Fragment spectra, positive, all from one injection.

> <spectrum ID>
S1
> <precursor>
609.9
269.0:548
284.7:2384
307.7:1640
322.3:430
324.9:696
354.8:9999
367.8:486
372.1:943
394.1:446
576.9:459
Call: Likely inorganic or metal-containing ion. Retention 66 s.

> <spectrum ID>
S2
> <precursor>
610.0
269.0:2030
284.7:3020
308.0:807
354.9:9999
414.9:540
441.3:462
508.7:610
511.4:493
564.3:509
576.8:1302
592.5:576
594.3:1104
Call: Likely inorganic or metal-containing ion. Retention 123 s.

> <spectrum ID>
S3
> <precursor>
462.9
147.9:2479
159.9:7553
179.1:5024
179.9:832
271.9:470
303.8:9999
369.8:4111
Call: Likely inorganic or metal-containing ion. Retention 42 s.

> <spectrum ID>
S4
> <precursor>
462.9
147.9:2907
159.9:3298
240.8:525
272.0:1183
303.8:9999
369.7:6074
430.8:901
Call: Likely inorganic or metal-containing ion. Retention 36 s.

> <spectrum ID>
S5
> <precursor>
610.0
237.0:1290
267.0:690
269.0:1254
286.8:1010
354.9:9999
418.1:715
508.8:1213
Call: Likely inorganic or metal-containing ion. Retention 131 s.

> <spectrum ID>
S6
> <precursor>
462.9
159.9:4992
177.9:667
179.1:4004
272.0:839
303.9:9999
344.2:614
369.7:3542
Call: Likely inorganic or metal-containing ion. Retention 48 s.

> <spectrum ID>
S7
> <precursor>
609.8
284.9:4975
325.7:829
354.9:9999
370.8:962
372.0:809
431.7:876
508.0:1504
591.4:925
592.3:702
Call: Likely inorganic or metal-containing ion. Retention 137 s.

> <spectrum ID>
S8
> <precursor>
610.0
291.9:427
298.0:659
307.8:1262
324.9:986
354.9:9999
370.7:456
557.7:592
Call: Likely inorganic or metal-containing ion. Retention 148 s.

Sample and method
Species: Moorea bouillonii
MS platform: TEMPUS TOF
Study design: Crude extracts of four Moorea cyanobacterial strains were profiled by LC-MS/MS for molecular networking in GNPS. The data complement a comparative genomics study of tropical marine cyanobacteria biosynthetic gene clusters.
Material: cyanobacterial crude extract
Strain: PNG
Extract: dichloromethane:methanol 2:1
Data set: Comparative genomics - PNAS - Moorea
